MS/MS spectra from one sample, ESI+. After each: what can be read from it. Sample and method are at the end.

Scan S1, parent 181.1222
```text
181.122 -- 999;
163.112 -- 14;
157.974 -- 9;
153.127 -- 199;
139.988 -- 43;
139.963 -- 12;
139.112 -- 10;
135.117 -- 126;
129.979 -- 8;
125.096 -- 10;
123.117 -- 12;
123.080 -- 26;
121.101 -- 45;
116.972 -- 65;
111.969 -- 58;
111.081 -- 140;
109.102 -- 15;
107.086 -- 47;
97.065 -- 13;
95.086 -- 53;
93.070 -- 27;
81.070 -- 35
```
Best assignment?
By mass alone: 153.127 C10H17O+, 135.117 C10H15+, 111.081 C7H11O+, 107.086 C8H11+, 95.086 C7H11+. Formula: undetermined. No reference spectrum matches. Retention time: 342 s.

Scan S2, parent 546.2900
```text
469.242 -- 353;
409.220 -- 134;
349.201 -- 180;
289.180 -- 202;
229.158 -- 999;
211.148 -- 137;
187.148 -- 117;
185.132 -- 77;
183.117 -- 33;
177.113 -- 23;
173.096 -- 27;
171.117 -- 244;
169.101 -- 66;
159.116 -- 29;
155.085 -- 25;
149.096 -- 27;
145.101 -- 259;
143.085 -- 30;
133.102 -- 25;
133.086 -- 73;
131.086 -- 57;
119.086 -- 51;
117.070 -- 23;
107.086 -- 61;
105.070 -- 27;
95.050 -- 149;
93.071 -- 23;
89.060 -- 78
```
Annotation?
By mass alone: 171.117 C13H15+, 145.101 C11H13+, 133.086 C6H13O3+, 95.050 C6H7O+, 89.060 C4H9O2+. Formula: undetermined. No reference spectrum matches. Retention time: 342 s.

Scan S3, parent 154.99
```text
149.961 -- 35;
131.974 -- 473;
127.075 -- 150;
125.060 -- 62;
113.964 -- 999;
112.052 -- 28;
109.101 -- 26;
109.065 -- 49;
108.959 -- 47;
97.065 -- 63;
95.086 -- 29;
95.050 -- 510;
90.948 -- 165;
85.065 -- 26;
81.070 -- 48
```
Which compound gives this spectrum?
Probably not a sample metabolite as such: iron adduct ion, FeC4H7N2O+. Retention time: 342 s.

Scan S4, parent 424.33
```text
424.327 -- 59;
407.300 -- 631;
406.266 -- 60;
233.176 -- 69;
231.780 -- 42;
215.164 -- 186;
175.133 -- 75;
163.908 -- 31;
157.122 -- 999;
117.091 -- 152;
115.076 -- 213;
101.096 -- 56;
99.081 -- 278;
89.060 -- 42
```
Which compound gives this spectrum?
By mass alone: 117.091 C6H13O2+, 115.076 C6H11O2+, 101.096 C6H13O+, 99.081 C6H11O+. Formula: undetermined. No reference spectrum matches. Retention time: 343 s.

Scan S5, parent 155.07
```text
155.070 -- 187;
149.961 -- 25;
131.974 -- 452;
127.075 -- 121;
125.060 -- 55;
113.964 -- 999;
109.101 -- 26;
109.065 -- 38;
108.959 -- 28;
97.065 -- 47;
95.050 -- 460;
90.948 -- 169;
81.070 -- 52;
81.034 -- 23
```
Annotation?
By mass alone: 127.075 C7H11O2+, 125.060 C7H9O2+, 95.050 C6H7O+, 81.070 C6H9+. Formula: undetermined. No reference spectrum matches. Retention time: 343 s.

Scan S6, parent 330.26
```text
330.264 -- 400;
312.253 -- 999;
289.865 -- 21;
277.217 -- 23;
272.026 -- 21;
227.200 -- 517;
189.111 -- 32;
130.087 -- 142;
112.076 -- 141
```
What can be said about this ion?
By mass alone: 130.087 C6H12NO2+, 112.076 C6H10NO+. Formula: undetermined. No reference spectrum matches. Retention time: 344 s.

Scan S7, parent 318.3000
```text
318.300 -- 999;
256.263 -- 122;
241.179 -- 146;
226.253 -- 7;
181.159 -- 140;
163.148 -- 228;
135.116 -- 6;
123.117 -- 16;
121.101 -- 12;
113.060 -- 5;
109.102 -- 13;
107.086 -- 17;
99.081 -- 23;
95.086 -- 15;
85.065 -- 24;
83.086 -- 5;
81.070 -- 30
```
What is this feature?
By mass alone: 107.086 C8H11+, 99.081 C6H11O+, 95.086 C7H11+, 85.065 C5H9O+, 81.070 C6H9+. Formula: undetermined. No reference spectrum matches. Retention time: 345 s.

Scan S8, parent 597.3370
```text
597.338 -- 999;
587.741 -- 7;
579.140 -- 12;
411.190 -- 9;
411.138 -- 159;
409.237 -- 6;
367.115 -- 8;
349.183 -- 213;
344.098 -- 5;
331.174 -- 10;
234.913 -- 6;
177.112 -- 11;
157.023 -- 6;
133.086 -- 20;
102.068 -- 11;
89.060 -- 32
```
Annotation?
By mass alone: 133.086 C6H13O3+, 89.060 C4H9O2+. Formula: undetermined. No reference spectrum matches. Retention time: 345 s.

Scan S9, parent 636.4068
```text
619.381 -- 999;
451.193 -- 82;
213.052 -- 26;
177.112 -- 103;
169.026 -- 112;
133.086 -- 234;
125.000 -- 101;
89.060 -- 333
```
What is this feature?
By mass alone: 133.086 C6H13O3+, 89.060 C4H9O2+. Formula: undetermined. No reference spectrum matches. Retention time: 345 s.

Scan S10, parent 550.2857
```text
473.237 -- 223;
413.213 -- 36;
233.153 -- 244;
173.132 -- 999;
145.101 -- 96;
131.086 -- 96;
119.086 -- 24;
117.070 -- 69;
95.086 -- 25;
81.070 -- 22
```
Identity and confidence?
By mass alone: 173.132 C13H17+, 145.101 C11H13+, 131.086 C10H11+, 117.070 C9H9+. Formula: undetermined. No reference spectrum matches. Retention time: 347 s.

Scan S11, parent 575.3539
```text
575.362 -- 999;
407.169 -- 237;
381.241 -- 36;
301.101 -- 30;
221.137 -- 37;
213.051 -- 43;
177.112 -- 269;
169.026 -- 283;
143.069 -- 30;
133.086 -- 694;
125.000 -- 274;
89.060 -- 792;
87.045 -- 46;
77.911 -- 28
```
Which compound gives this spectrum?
By mass alone: 89.060 C4H9O2+, 87.045 C4H7O2+. Formula: undetermined. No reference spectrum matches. Retention time: 347 s.

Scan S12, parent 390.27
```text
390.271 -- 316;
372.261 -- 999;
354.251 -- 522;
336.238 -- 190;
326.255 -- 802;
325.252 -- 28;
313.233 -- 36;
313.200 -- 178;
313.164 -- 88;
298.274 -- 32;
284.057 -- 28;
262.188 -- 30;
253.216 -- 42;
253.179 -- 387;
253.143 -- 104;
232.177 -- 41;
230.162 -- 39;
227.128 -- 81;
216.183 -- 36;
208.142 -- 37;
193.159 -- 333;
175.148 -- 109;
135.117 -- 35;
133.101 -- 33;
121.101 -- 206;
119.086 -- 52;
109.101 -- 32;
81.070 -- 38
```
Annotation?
Best ion formula, uncertain: C24H37O4+. The selected precursor is its M+1 isotope peak. Retention time: 348 s.

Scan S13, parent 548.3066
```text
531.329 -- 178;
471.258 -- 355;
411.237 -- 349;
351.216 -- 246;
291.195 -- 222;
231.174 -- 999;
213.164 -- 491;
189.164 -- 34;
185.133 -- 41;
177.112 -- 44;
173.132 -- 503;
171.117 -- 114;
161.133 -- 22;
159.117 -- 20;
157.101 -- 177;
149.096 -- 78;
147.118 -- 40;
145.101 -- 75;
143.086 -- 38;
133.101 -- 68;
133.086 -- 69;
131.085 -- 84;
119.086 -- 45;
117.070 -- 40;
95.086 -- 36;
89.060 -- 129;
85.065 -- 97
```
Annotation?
By mass alone: 173.132 C13H17+, 171.117 C13H15+, 157.101 C12H13+, 89.060 C4H9O2+, 85.065 C5H9O+. Formula: undetermined. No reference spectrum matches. Retention time: 348 s.

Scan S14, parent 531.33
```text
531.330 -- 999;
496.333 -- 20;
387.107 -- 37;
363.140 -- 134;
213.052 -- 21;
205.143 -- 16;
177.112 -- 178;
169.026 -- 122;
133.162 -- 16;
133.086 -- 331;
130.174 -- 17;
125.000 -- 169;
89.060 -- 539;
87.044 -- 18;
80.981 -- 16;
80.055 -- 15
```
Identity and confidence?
By mass alone: 133.086 C6H13O3+, 89.060 C4H9O2+. Formula: undetermined. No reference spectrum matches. Retention time: 348 s.

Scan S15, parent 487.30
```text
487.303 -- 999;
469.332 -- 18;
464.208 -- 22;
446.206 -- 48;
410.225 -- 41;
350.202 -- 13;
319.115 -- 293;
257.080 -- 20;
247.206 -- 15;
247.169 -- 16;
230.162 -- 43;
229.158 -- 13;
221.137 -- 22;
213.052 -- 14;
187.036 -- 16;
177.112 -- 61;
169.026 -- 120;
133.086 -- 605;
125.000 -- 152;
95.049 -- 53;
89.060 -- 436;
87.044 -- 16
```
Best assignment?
By mass alone: 133.086 C6H13O3+, 95.049 C6H7O+, 89.060 C4H9O2+. Formula: undetermined. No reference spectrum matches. Retention time: 348 s.

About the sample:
Source: Homo sapiens
Acquired on: Q Exactive
Sample metadata: method: Q Exactive; material: feces
Project: AMG SeedGrant
